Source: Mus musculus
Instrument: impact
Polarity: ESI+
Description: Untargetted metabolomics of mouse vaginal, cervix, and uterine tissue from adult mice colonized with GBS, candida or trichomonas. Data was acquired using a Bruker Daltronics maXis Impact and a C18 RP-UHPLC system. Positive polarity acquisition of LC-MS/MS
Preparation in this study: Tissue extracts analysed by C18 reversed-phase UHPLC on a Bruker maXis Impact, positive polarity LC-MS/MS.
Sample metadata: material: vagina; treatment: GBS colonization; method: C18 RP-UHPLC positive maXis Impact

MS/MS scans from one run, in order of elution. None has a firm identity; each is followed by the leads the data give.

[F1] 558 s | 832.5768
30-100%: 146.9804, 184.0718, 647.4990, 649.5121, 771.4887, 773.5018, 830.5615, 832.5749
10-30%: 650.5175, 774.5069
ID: Best ion formula, uncertain: C46H82NNaO8P+. What was isolated is the M+2 isotope of that ion. (p = 0.50)

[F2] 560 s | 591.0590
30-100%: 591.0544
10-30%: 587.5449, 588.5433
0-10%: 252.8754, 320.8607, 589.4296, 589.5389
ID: Reads as inorganic or metal-containing ion. (p = 0.80)

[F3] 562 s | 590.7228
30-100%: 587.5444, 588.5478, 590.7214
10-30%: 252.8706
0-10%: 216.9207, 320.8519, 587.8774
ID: Reads as inorganic or metal-containing ion. This scan alone may not settle the call. (p = 0.78)

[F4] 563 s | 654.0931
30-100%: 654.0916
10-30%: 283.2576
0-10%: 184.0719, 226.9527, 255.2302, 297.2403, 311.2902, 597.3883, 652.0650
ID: Reads as inorganic or metal-containing ion. This scan alone may not settle the call. (p = 0.76)

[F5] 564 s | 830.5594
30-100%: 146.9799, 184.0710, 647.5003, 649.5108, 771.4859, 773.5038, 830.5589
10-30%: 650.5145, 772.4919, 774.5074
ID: Precursor loses C3H9N to 771.4859.

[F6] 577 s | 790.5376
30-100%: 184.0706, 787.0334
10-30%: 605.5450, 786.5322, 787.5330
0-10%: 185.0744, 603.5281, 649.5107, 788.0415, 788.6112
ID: Best ion formula, uncertain: C45H77NO8P+. This scan alone may not settle the call.

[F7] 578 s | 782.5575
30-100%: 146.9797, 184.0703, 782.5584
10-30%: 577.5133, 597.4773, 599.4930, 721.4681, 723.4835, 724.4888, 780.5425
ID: Best ion formula, uncertain: C42H80NNaO8P+. What was isolated is the M+2 isotope of that ion. (p = 0.77)

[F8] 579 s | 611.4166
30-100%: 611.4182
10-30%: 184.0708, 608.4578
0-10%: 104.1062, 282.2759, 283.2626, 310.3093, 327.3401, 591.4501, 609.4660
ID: Best ion formula, uncertain: C33H60N2O6P+. This scan alone may not settle the call.

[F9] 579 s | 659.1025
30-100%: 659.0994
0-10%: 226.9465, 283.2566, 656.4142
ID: Reads as inorganic or metal-containing ion. This scan alone may not settle the call. (p = 0.72)

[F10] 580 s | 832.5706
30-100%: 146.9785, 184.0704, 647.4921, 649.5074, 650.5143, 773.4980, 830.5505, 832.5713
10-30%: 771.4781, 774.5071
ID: Best ion formula, uncertain: C46H82NNaO8P+. What was isolated is the M+2 isotope of that ion. (p = 0.57)

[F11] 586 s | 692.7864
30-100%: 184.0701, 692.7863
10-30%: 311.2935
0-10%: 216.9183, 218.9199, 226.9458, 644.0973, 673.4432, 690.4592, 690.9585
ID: Reads as inorganic or metal-containing ion. This scan alone may not settle the call. (p = 0.78)

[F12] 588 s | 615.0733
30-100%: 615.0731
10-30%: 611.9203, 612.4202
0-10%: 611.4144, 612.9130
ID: Best ion formula, uncertain: C29H25Cl2N2O7S+. This scan alone may not settle the call.

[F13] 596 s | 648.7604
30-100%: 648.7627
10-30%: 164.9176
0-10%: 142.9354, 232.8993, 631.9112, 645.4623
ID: Reads as inorganic or metal-containing ion. This scan alone may not settle the call. (p = 0.70)

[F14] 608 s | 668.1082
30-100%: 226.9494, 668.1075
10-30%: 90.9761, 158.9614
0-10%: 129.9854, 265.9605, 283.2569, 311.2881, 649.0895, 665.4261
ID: Reads as inorganic or metal-containing ion. (p = 0.80)

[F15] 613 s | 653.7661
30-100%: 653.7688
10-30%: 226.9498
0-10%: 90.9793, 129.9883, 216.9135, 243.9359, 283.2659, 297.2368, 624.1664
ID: Reads as inorganic or metal-containing ion. This scan alone may not settle the call. (p = 0.78)

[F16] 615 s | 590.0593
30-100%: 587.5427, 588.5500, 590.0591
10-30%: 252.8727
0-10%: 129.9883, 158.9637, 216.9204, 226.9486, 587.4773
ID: Reads as inorganic or metal-containing ion. (p = 0.80)

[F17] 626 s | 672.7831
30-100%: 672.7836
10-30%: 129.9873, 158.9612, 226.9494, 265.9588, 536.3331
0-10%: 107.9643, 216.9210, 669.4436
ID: Reads as inorganic or metal-containing ion. (p = 0.80)

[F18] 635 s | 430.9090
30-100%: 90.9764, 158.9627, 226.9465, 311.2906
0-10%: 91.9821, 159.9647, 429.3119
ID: Reads as inorganic or metal-containing ion. (p = 0.80)

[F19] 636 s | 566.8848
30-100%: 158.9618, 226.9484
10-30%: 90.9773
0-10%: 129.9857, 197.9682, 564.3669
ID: Reads as inorganic or metal-containing ion. (p = 0.80)

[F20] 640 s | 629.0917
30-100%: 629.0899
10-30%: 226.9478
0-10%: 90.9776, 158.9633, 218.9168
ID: Reads as inorganic or metal-containing ion. (p = 0.80)

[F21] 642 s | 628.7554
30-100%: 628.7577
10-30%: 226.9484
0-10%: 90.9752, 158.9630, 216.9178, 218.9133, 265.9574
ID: Reads as inorganic or metal-containing ion. (p = 0.80)

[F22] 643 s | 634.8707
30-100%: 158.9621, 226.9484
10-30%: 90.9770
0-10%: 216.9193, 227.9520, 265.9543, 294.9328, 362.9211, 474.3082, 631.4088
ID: Reads as inorganic or metal-containing ion. (p = 0.80)

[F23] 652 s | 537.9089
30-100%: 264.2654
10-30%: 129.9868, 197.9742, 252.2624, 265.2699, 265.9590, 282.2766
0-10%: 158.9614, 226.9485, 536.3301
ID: Reads as inorganic or metal-containing ion. This scan alone may not settle the call. (p = 0.55)

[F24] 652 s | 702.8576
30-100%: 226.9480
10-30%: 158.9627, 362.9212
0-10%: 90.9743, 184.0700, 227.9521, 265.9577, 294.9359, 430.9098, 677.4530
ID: Likely salt cluster ion: C7H14O21P2Na9+. (p = 0.82)

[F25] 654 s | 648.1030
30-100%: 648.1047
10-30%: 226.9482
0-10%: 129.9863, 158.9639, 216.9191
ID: Reads as inorganic or metal-containing ion. (p = 0.80)

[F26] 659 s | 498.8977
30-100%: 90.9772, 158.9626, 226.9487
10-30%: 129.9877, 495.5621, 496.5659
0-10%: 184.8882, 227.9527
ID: Likely salt cluster ion: C7H3O10F6Na6+. (p = 0.96)

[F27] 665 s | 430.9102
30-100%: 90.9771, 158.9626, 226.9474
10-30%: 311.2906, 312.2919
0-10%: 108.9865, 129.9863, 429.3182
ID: Reads as inorganic or metal-containing ion. (p = 0.80)

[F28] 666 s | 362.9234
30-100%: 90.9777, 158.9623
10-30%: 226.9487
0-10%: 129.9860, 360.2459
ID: Reads as inorganic or metal-containing ion. (p = 0.80)

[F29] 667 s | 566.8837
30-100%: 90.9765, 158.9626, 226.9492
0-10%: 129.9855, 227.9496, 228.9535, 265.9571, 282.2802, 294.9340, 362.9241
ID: Reads as inorganic or metal-containing ion. (p = 0.80)

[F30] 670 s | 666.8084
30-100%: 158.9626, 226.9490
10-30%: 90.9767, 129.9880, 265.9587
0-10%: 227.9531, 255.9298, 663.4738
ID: Reads as inorganic or metal-containing ion. (p = 0.80)

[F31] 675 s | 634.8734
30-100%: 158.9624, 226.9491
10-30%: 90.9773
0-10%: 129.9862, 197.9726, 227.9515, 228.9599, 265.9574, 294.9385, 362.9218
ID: Reads as inorganic or metal-containing ion. (p = 0.80)

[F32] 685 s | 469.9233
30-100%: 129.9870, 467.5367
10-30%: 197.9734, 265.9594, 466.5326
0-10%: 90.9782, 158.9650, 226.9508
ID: Reads as inorganic or metal-containing ion. (p = 0.80)

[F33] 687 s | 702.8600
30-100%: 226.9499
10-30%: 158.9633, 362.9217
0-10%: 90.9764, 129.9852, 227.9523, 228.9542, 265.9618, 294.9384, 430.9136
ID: Likely salt cluster ion: C7H14O21P2Na9+. This scan alone may not settle the call. (p = 0.79)

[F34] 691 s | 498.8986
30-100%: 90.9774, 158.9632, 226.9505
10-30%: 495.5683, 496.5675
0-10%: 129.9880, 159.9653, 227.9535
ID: Likely salt cluster ion: C7H3O10F6Na6+. (p = 0.96)
